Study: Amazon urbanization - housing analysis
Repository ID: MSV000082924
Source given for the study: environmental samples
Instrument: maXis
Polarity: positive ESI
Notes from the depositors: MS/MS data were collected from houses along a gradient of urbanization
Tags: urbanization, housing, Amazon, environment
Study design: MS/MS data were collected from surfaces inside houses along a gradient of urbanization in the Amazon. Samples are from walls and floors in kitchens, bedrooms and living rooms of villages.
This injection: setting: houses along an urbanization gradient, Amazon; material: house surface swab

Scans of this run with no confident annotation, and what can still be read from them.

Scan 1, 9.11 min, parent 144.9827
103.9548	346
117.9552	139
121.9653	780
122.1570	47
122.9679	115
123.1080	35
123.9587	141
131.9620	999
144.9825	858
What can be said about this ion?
Likely iron adduct ion: FeC3H7NO2+. A better scan would help confirm this. (p = 0.91)

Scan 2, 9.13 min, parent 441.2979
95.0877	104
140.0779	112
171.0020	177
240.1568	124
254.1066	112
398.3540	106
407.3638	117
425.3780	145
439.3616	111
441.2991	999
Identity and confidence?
Tentative composition C26H42NaO4+. This ion alone may not settle the call. Much of the strong signal is not assigned to this ion.

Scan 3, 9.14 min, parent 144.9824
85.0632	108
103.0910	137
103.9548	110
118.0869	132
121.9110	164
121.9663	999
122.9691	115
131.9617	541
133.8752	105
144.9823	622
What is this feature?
Likely iron adduct ion: FeC3H7NO2+. A better scan would help confirm this. (p = 0.91)

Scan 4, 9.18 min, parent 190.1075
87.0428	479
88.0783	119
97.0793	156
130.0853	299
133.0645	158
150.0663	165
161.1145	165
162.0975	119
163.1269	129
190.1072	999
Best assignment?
Tentative composition C8H16NO4+. This spectrum alone may not be enough to confirm it.

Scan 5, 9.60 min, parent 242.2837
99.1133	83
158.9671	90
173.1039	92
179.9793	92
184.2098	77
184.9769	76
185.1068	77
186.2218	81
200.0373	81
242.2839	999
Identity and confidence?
Tentative composition C16H36N+. A better scan would help confirm this.

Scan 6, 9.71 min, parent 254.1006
87.0445	131	C4H7O2+
172.0974	999	C8H14NO3+ loss of C2H3NaO2
173.1024	129
194.0793	60	C8H13NNaO3+ loss of C2H4O2
254.1008	885	C10H17NNaO5+ precursor
Which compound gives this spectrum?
Tentatively 2-[acetyl(2-acetyloxyethyl)amino]ethyl acetate, CC(=O)OCCN(CCOC(C)=O)C(C)=O or a related isomer (C10H17NO5, [M+Na]+). (p = 0.51).
Candidates for C10H17NO5 [M+Na]+, with the chance of each: 0.49 2-[acetyl(2-acetyloxyethyl)amino]ethyl acetate, CC(=O)OCCN(CCOC(C)=O)C(C)=O | 0.51 not listed

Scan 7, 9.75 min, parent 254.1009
87.0440	88	C4H7O2+
172.0972	718	C8H14NO3+ loss of C2H3NaO2
173.1006	127
186.1161	38
194.0799	73
254.1001	999	C10H17NNaO5+ precursor
What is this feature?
Tentatively 2-[acetyl(2-acetyloxyethyl)amino]ethyl acetate, CC(=O)OCCN(CCOC(C)=O)C(C)=O or a related isomer (C10H17NO5, [M+Na]+). (p = 0.51).
Candidates for C10H17NO5 [M+Na]+, with the chance of each: 0.49 2-[acetyl(2-acetyloxyethyl)amino]ethyl acetate, CC(=O)OCCN(CCOC(C)=O)C(C)=O | 0.51 not listed

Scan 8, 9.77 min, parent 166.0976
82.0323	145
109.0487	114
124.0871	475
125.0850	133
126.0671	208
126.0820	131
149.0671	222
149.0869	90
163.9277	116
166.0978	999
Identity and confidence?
Tentative composition C8H12N3O+. A better scan would help confirm this.

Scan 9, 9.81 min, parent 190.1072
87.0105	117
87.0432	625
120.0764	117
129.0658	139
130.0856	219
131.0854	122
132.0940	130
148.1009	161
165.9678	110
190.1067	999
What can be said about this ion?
Tentative composition C8H16NO4+.

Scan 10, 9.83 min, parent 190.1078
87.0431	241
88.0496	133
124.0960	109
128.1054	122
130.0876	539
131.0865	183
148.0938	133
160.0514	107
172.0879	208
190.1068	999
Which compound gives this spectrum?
Tentative composition C8H16NO4+.

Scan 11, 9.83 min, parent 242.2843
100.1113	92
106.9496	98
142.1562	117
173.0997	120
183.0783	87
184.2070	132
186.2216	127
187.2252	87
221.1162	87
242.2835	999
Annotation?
The ion is C16H36N+.

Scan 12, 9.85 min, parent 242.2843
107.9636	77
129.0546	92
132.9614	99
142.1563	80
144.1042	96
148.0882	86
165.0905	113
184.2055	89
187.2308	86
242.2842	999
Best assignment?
Tentative composition C16H36N+.

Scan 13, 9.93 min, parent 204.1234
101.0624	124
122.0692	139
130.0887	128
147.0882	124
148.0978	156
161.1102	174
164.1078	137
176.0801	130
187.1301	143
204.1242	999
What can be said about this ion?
Tentative composition C10H14N5+. This spectrum alone may not be enough to confirm it. Much of the strong signal is not assigned to this ion.
